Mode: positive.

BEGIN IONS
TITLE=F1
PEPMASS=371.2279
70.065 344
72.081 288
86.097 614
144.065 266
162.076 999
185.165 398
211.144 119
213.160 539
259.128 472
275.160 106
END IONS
Formula candidates: C17H31N4O5+ 0.16. Small ions: 144.065 C6H10NO3+, 86.097 C5H12N+, 72.081 C4H10N+, 70.065 C4H8N+. Often a marker: 86.097 (leucine or isoleucine immonium), 70.065 (proline immonium); isomers are possible. Eluted at 252 s.

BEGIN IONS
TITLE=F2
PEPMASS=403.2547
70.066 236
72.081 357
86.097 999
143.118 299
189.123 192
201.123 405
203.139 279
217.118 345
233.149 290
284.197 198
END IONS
Tentative composition C18H35N4O6+. Estimated probability 0.82. Eluted at 257 s.
Peak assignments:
- 70.066 C4H8N+
- 72.081 C4H10N+
- 86.097 C5H12N+
- 143.118 C7H15N2O+
- 189.123 C8H17N2O3+
- 201.123 C9H17N2O3+
- 203.139 C9H19N2O3+
- 217.118 C9H17N2O4+
- 233.149 C10H21N2O4+
- 284.197 C14H26N3O3+

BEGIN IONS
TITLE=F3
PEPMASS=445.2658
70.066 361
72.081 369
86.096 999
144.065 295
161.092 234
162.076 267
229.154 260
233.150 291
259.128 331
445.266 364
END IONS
Small ions: 144.065 C6H10NO3+, 86.096 C5H12N+, 72.081 C4H10N+, 70.066 C4H8N+. Often a marker: 86.096 (leucine or isoleucine immonium), 70.066 (proline immonium); isomers are possible. Eluted at 267 s.

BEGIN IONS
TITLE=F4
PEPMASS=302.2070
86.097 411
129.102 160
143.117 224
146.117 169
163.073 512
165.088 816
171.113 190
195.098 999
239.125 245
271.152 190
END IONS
C14H28N3O4+; most likely C14H27N3O4 as [M+H]+. No structure assigned. This scan alone may not settle the call. Estimated probability 0.81. Eluted at 295 s.
Peak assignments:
- 86.097 C5H12N+
- 129.102 C6H13N2O+
- 143.117 C7H15N2O+
- 146.117 C7H16NO2+
- 163.073 C8H9N3O+•
- 165.088 C8H11N3O+•
- 171.113 C8H15N2O2+

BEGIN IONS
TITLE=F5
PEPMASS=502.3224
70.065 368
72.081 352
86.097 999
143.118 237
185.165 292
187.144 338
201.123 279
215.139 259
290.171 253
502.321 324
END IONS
Tentative composition C23H44N5O7+. Estimated probability 0.84. Eluted at 296 s.
Peak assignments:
- 70.065 C4H8N+
- 72.081 C4H10N+
- 86.097 C5H12N+
- 143.118 C7H15N2O+
- 185.165 C10H21N2O+
- 187.144 C9H19N2O2+
- 201.123 C9H17N2O3+
- 215.139 C10H19N2O3+
- 290.171 C12H24N3O5+
- 502.321 C23H44N5O7+ (precursor)

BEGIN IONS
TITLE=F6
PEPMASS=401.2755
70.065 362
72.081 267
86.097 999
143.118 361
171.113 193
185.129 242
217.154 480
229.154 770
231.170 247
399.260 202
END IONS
C19H37N4O5+; most likely C19H36N4O5 as [M+H]+. No structure assigned. Estimated probability 0.90. Eluted at 310 s.
Peak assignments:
- 70.065 C4H8N+
- 72.081 C4H10N+
- 86.097 C5H12N+
- 143.118 C7H15N2O+
- 171.113 C8H15N2O2+
- 185.129 C9H17N2O2+
- 217.154 C10H21N2O3+
- 229.154 C11H21N2O3+
- 231.170 C11H23N2O3+

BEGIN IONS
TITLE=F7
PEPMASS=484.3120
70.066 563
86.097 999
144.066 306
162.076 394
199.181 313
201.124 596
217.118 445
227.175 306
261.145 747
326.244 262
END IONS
Small ions: 144.066 C6H10NO3+, 86.097 C5H12N+, 70.066 C4H8N+. Often a marker: 86.097 (leucine or isoleucine immonium), 70.066 (proline immonium); isomers are possible. Eluted at 311 s.

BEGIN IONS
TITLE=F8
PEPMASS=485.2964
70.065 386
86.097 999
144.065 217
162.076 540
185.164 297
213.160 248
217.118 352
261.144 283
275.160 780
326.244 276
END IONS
Small ions: 144.065 C6H10NO3+, 86.097 C5H12N+, 70.065 C4H8N+. Often a marker: 86.097 (leucine or isoleucine immonium), 70.065 (proline immonium); isomers are possible. Eluted at 319 s.

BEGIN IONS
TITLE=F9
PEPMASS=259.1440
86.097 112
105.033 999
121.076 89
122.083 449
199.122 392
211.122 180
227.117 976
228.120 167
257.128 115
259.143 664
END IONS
Tentative composition C15H19N2O2+. Estimated probability 0.65. Eluted at 325 s.
Peak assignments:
- 86.097 C5H12N+
- 105.033 C7H5O+
- 121.076 C7H9N2+
- 122.083 C7H10N2+•
- 199.122 C13H15N2+ loss of C2H4O2
- 211.122 C14H15N2+ loss of CH4O2
- 227.117 C14H15N2O+ loss of CH4O
- 259.143 C15H19N2O2+ (precursor)

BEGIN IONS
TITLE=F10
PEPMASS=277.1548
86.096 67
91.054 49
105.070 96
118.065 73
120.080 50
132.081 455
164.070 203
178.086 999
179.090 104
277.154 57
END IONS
C15H21N2O3+; most likely C15H20N2O3 as [M+H]+. No structure assigned. Estimated probability 0.73. Eluted at 327 s.
Peak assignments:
- 86.096 C5H12N+
- 91.054 C7H7+
- 105.070 C8H9+
- 118.065 C8H8N+
- 120.080 C8H10N+
- 132.081 C9H10N+
- 164.070 C9H10NO2+
- 178.086 C10H12NO2+ loss of C5H9NO
- 277.154 C15H21N2O3+ (precursor)

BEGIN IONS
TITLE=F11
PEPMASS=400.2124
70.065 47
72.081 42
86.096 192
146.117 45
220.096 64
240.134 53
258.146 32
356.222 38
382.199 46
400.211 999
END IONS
Neutral losses: CO2 to 356.222. Small ions: 86.096 C5H12N+, 72.081 C4H10N+, 70.065 C4H8N+. Often a marker: 86.096 (leucine or isoleucine immonium), 70.065 (proline immonium); isomers are possible. Eluted at 329 s.

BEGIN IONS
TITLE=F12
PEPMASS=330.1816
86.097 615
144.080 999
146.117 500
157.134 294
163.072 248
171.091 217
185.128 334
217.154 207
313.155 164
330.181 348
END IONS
Formula candidates: C18H24N3O3+ 0.72; C15H28N3O3S+ 0.26. Top candidate: [M+H]+ of C18H23N3O3. Under C18H24N3O3+: assigned ions: 313.155 C18H21N2O3+, 185.128 C9H17N2O2+, 171.091 C11H11N2+, 157.134 C8H17N2O+, 146.117 C7H16NO2+, 144.080 C10H10N+, 86.097 C5H12N+. Neutral losses: NH3 to 313.155. Eluted at 333 s.

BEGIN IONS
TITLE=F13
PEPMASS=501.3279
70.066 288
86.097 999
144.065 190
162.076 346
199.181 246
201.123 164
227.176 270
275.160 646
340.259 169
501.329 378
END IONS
Formula candidates: C24H45N4O7+ 0.09. Small ions: 144.065 C6H10NO3+, 86.097 C5H12N+, 70.066 C4H8N+. Often a marker: 86.097 (leucine or isoleucine immonium), 70.066 (proline immonium); isomers are possible. Eluted at 335 s.

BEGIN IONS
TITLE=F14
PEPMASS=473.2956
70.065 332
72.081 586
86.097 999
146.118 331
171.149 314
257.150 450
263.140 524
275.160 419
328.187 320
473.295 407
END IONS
Tentative composition C22H41N4O7+. This spectrum alone may not be enough to confirm it. Estimated probability 0.63. Eluted at 335 s.
Peak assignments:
- 70.065 C4H8N+
- 72.081 C4H10N+
- 86.097 C5H12N+
- 146.118 C7H16NO2+
- 171.149 C9H19N2O+
- 257.150 C12H21N2O4+
- 275.160 C12H23N2O5+
- 328.187 C15H26N3O5+
- 473.295 C22H41N4O7+ (precursor)

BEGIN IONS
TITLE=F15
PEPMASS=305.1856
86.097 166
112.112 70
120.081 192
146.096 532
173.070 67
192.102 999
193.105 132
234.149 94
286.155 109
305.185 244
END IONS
C17H25N2O3+; most likely C17H24N2O3 as [M+H]+. No structure assigned. Likely class: Carboxylic acids and derivatives. Estimated probability 0.74. Eluted at 336 s.
Peak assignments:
- 86.097 C5H12N+
- 112.112 C7H14N+
- 120.081 C8H10N+
- 146.096 C10H12N+
- 173.070 C10H9N2O+
- 192.102 C11H14NO2+
- 234.149 C14H20NO2+ loss of C3H5NO
- 305.185 C17H25N2O3+ (precursor)

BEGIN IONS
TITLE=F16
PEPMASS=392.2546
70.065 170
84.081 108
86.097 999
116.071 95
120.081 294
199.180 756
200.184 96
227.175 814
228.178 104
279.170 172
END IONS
[M+H]+ of C21H33N3O4; a weak lead is Leu-Ile-Phe, CCC(C)C(NC(=O)C(N)CC(C)C)C(=O)NC(Cc1ccccc1)C(=O)O or something close to it. Likely class: Polypeptides. Estimated probability 0.52. Eluted at 338 s.
Possible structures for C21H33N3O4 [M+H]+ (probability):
- Leu-Leu-Phe, CC(C)CC(N)C(=O)NC(CC(C)C)C(=O)NC(Cc1ccccc1)C(=O)O 14%
- Ile-Leu-Phe, CCC(C)C(N)C(=O)NC(CC(C)C)C(=O)NC(Cc1ccccc1)C(=O)O 5%
- Ile-Ile-Phe, CCC(C)C(N)C(=O)NC(C(=O)NC(Cc1ccccc1)C(=O)O)C(C)CC 4%
- Leu-Ile-Phe, CCC(C)C(NC(=O)C(N)CC(C)C)C(=O)NC(Cc1ccccc1)C(=O)O 3%
- something else 74%
Peak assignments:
- 70.065 C4H8N+
- 84.081 C5H10N+
- 86.097 C5H12N+
- 116.071 C5H10NO2+
- 120.081 C8H10N+
- 199.180 C11H23N2O+
- 227.175 C12H23N2O2+
- 279.170 C15H23N2O3+

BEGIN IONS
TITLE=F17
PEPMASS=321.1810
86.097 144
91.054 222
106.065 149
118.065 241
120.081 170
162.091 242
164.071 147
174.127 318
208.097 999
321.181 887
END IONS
Tentative composition C17H25N2O4+. Estimated probability 0.64. Eluted at 345 s.
Peak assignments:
- 86.097 C5H12N+
- 91.054 C7H7+
- 106.065 C7H8N+
- 118.065 C8H8N+
- 120.081 C8H10N+
- 162.091 C10H12NO+
- 164.071 C9H10NO2+
- 174.127 C12H16N+
- 208.097 C11H14NO3+
- 321.181 C17H25N2O4+ (precursor)

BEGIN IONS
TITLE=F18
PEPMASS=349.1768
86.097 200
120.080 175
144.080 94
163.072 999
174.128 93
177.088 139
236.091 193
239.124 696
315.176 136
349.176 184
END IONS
Small ions: 174.128 C12H16N+, 144.080 C10H10N+, 120.080 C8H10N+, 86.097 C5H12N+. Often a marker: 120.080 (phenylalanine immonium), 86.097 (leucine or isoleucine immonium); isomers are possible. Eluted at 348 s.

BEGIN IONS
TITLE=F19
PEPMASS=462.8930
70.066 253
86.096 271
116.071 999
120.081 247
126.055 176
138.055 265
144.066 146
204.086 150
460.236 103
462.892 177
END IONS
Small ions: 144.066 C6H10NO3+, 126.055 C6H8NO2+, 120.081 C8H10N+, 116.071 C5H10NO2+, 86.096 C5H12N+, 70.066 C4H8N+. Often a marker: 120.081 (phenylalanine immonium), 86.096 (leucine or isoleucine immonium), 70.066 (proline immonium); isomers are possible. Eluted at 354 s.

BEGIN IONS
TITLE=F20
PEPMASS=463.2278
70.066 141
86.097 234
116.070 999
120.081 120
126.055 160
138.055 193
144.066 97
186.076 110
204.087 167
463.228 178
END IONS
Formula candidates: C20H35N2O10+ 0.16. Small ions: 144.066 C6H10NO3+, 120.081 C8H10N+, 116.070 C5H10NO2+, 86.097 C5H12N+, 70.066 C4H8N+. Often a marker: 86.097 (leucine or isoleucine immonium); isomers are possible. Eluted at 355 s.

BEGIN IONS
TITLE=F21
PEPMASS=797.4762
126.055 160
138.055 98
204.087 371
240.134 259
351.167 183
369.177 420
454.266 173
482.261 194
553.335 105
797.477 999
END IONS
Unknown. Eluted at 358 s.

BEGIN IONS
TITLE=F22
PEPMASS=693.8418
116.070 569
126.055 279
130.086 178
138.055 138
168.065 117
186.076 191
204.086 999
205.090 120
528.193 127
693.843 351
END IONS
Small ions: 116.070 C5H10NO2+. Eluted at 359 s.

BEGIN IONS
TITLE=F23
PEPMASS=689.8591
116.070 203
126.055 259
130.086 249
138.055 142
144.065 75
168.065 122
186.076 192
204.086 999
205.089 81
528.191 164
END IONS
Small ions: 144.065 C6H10NO3+, 116.070 C5H10NO2+. Eluted at 359 s.

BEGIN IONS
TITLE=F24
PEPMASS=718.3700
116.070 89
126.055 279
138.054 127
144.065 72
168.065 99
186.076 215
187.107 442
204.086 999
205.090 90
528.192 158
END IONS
Small ions: 144.065 C6H10NO3+, 116.070 C5H10NO2+. Eluted at 360 s.

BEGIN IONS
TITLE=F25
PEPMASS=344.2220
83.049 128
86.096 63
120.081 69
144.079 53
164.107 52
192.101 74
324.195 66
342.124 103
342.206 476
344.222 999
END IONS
Formula candidates: C21H30NO3+ 0.83. Top candidate: [M+H]+ of C21H29NO3. Under C21H30NO3+: peaks explained: 192.101 C11H14NO2+, 164.107 C10H14NO+, 144.079 C10H10N+, 120.081 C8H10N+, 86.096 C5H12N+, 83.049 C5H7O+. Eluted at 366 s.

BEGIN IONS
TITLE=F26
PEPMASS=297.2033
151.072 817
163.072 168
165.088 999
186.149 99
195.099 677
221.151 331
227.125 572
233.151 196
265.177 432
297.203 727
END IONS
Formula candidates: C15H30NaO4+ 0.09. Neutral losses: CH4O to 265.177. Eluted at 367 s.

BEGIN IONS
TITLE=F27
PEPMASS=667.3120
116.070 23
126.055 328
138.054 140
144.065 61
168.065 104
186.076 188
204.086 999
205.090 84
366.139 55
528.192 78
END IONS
Small ions: 144.065 C6H10NO3+. Eluted at 370 s.

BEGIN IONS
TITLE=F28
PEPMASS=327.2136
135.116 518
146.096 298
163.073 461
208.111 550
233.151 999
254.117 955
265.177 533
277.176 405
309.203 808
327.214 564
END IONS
Neutral losses: H2O to 309.203. Small ions: 146.096 C10H12N+, 135.116 C10H15+. Eluted at 373 s.

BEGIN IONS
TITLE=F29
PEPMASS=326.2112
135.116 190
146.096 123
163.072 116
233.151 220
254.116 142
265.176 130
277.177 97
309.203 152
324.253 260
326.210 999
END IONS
Small ions: 146.096 C10H12N+, 135.116 C10H15+. Eluted at 375 s.

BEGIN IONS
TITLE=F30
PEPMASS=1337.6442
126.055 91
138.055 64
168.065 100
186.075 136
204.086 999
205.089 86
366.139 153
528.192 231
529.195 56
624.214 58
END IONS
The ion is C62H99N2O29+. Likely class: Steroids and steroid derivatives. What was isolated is the M+2 isotope of that ion. Estimated probability 0.96. Eluted at 379 s.

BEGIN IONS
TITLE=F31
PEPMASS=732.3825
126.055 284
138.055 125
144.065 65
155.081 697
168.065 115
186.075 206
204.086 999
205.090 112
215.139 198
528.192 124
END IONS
Small ions: 144.065 C6H10NO3+, 138.055 C7H8NO2+. Eluted at 380 s.

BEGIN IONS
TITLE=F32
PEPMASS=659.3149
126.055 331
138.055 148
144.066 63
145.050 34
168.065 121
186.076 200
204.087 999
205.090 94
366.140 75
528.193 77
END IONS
Small ions: 144.066 C6H10NO3+, 138.055 C7H8NO2+. Eluted at 384 s.

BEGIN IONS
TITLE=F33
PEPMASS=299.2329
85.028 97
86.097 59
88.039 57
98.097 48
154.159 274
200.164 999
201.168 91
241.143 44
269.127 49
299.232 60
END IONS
Tentative composition C16H31N2O3+. Estimated probability 0.66. Eluted at 386 s.
Peak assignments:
- 85.028 C4H5O2+
- 86.097 C5H12N+
- 88.039 C3H6NO2+
- 98.097 C6H12N+
- 154.159 C10H20N+
- 200.164 C11H22NO2+ loss of C5H9NO
- 299.232 C16H31N2O3+ (precursor)

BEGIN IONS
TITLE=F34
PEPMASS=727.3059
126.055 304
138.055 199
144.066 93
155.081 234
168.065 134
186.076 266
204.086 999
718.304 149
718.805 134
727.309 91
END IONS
Small ions: 144.066 C6H10NO3+. Eluted at 387 s.

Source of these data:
Species: Melophlus (sponge)
Method: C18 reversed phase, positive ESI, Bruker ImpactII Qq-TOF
Extract: dichloromethane-methanol (1:1)
Material: frozen sponge tissue
Setting: Guam
Project: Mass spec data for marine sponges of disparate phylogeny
